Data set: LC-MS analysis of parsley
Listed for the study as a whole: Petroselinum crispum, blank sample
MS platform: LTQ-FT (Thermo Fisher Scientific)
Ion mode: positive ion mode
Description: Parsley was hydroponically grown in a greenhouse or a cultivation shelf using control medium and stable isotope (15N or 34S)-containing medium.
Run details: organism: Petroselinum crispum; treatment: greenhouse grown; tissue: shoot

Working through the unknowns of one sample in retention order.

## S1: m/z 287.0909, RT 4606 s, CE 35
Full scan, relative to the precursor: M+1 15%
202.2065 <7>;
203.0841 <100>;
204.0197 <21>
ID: Ion formula C16H15O5+; adduct and structure open. A better scan would help confirm this.

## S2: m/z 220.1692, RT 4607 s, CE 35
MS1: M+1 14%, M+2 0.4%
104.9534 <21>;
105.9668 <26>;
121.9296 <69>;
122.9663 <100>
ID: Ion formula C14H22NO+; adduct and structure open. A better scan would help confirm this. Much of the strong signal is not assigned to this ion.

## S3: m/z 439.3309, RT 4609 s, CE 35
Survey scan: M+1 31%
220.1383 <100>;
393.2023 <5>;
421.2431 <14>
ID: Best ion formula, uncertain: C28H43N2O2+. Another ion of the same compound would help confirm this. Much of the strong signal is not assigned to this ion.

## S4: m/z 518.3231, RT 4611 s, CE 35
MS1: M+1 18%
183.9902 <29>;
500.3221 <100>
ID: Ion formula C26H49NO7P+; adduct and structure open. A better scan would help confirm this. Much of the strong signal is not assigned to this ion.

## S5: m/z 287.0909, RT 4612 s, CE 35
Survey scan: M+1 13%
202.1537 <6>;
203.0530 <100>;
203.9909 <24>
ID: Ion formula C16H15O5+; adduct and structure open. A better scan would help confirm this. Much of the strong signal is not assigned to this ion.

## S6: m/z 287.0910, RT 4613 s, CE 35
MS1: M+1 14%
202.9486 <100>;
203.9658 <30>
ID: Ion formula C16H15O5+; adduct and structure open. A better scan would help confirm this. Much of the strong signal is not assigned to this ion.

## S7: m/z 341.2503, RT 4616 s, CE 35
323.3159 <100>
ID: Best ion formula, uncertain: C20H37O2S+. A better scan would help confirm this. Much of the strong signal is not assigned to this ion.

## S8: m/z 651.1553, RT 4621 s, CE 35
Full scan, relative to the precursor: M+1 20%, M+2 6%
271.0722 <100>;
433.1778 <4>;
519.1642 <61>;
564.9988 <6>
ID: Ion formula C29H31O17+; adduct and structure open. A better scan would help confirm this. Much of the strong signal is not assigned to this ion.

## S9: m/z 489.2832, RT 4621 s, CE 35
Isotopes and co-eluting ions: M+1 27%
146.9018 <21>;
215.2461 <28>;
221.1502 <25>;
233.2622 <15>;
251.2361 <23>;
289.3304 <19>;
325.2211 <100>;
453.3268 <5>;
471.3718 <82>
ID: Best ion formula, uncertain: C28H41O7+. A better scan would help confirm this. Much of the strong signal is not assigned to this ion.

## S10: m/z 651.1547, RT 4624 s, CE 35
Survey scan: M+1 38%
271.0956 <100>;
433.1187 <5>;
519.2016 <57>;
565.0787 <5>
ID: Ion formula C29H31O17+; adduct and structure open. A better scan would help confirm this.
Peak assignments: 271.0956 C16H15O4+

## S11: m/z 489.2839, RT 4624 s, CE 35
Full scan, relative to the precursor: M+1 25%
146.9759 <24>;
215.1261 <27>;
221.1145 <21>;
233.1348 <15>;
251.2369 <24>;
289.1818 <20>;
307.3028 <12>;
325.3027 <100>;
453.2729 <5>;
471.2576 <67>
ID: Best ion formula, uncertain: C28H41O7+. A better scan would help confirm this. Much of the strong signal is not assigned to this ion.

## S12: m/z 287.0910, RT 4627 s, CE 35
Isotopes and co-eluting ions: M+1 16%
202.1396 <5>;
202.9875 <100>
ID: Ion formula C16H15O5+; adduct and structure open. A better scan would help confirm this. Much of the strong signal is not assigned to this ion.

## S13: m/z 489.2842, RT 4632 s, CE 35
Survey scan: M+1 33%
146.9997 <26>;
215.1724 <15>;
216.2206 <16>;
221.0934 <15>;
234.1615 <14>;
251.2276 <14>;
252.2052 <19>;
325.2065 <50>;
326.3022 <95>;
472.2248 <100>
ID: Best ion formula, uncertain: C28H41O7+. A better scan would help confirm this. Much of the strong signal is not assigned to this ion.

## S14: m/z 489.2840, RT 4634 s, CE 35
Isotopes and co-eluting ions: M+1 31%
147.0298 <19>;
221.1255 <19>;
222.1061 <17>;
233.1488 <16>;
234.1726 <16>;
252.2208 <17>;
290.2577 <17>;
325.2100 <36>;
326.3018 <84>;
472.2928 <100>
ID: Best ion formula, uncertain: C28H41O7+. A better scan would help confirm this. Much of the strong signal is not assigned to this ion.

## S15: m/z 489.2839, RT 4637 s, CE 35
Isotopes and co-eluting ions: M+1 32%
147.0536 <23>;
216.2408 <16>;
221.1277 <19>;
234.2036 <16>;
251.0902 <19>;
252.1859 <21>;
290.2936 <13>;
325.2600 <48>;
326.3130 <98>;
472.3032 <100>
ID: Best ion formula, uncertain: C28H41O7+. A better scan would help confirm this. Much of the strong signal is not assigned to this ion.

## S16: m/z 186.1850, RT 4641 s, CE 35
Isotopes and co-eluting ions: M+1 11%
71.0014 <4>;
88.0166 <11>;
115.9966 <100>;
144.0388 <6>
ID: Ion formula C11H24NO+; adduct and structure open. A better scan would help confirm this. Much of the strong signal is not assigned to this ion.

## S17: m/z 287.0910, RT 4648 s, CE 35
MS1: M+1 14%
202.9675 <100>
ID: Ion formula C16H15O5+; adduct and structure open. A better scan would help confirm this. Much of the strong signal is not assigned to this ion.

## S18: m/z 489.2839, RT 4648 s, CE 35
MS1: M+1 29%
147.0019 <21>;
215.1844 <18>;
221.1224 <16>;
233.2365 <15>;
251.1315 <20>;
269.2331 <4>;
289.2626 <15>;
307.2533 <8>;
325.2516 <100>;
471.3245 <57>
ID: Best ion formula, uncertain: C28H41O7+. A better scan would help confirm this. Much of the strong signal is not assigned to this ion.

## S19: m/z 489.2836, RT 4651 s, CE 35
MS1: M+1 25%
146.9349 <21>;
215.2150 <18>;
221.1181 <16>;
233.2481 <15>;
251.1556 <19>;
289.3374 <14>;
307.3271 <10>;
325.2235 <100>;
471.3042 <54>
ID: Best ion formula, uncertain: C28H41O7+. A better scan would help confirm this. Much of the strong signal is not assigned to this ion.

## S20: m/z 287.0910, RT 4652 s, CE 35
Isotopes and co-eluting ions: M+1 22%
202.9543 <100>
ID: Best ion formula, uncertain: C16H15O5+. A better scan would help confirm this. Much of the strong signal is not assigned to this ion.

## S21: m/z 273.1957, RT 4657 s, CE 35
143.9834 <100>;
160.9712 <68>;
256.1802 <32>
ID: Ion formula C17H25N2O+; adduct and structure open. A better scan would help confirm this. Much of the strong signal is not assigned to this ion.

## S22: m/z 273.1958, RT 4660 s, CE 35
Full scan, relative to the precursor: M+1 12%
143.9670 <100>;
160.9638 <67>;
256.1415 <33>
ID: Ion formula C17H25N2O+; adduct and structure open. A better scan would help confirm this. Much of the strong signal is not assigned to this ion.

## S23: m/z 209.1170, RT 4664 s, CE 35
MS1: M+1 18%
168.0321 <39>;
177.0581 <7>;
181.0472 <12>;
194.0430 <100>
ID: Ion formula C12H17O3+; adduct and structure open. A better scan would help confirm this. Much of the strong signal is not assigned to this ion.

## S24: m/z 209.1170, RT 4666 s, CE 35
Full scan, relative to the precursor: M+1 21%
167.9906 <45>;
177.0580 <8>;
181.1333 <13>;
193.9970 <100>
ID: Ion formula C12H17O3+; adduct and structure open. A better scan would help confirm this. Much of the strong signal is not assigned to this ion.

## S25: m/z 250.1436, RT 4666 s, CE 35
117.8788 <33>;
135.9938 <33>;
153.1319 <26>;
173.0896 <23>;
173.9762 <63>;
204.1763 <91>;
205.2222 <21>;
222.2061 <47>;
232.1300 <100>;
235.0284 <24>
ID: Best ion formula, uncertain: C14H20NO3+. Another ion of the same compound would help confirm this. Much of the strong signal is not assigned to this ion.

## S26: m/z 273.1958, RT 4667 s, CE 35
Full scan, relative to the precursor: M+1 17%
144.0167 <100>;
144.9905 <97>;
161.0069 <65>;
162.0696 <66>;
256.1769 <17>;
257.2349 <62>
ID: Ion formula C17H25N2O+; adduct and structure open. A better scan would help confirm this. Much of the strong signal is not assigned to this ion.

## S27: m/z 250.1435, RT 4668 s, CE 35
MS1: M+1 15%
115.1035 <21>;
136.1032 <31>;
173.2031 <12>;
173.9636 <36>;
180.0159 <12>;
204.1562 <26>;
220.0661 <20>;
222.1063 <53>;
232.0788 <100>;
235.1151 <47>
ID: Best ion formula, uncertain: C14H20NO3+. Much of the strong signal is not assigned to this ion.

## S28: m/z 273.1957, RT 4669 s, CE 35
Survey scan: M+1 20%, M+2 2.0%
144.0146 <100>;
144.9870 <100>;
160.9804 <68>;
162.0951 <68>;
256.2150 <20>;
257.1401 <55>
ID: Ion formula C17H25N2O+; adduct and structure open. A better scan would help confirm this. Much of the strong signal is not assigned to this ion.

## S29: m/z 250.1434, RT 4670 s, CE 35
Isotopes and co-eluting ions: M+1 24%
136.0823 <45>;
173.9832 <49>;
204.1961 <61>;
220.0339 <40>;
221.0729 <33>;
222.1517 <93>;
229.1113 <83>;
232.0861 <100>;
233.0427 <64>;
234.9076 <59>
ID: Best ion formula, uncertain: C14H20NO3+. Another ion of the same compound would help confirm this. Much of the strong signal is not assigned to this ion.

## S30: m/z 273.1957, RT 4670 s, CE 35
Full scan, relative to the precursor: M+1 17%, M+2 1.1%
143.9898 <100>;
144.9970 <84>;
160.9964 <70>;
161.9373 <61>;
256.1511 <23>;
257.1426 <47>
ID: Ion formula C17H25N2O+; adduct and structure open. A better scan would help confirm this. Much of the strong signal is not assigned to this ion.

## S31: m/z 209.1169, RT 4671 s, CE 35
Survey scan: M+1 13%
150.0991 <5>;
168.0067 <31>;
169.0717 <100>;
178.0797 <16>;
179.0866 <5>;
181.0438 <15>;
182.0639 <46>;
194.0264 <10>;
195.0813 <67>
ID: Ion formula C12H17O3+; adduct and structure open. A better scan would help confirm this. Much of the strong signal is not assigned to this ion.

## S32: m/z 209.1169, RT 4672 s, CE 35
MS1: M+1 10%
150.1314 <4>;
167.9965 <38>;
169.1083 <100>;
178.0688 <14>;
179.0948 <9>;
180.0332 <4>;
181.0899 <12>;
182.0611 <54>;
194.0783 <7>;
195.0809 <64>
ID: Ion formula C12H17O3+; adduct and structure open. A better scan would help confirm this. Much of the strong signal is not assigned to this ion.

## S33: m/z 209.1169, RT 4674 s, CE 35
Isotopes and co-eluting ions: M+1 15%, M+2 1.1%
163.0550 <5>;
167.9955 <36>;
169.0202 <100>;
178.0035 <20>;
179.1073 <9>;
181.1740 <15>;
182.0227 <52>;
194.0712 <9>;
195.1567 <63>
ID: Ion formula C12H17O3+; adduct and structure open. A better scan would help confirm this. Much of the strong signal is not assigned to this ion.

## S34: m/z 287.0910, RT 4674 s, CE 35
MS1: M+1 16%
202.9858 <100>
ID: Ion formula C16H15O5+; adduct and structure open. A better scan would help confirm this. Much of the strong signal is not assigned to this ion.
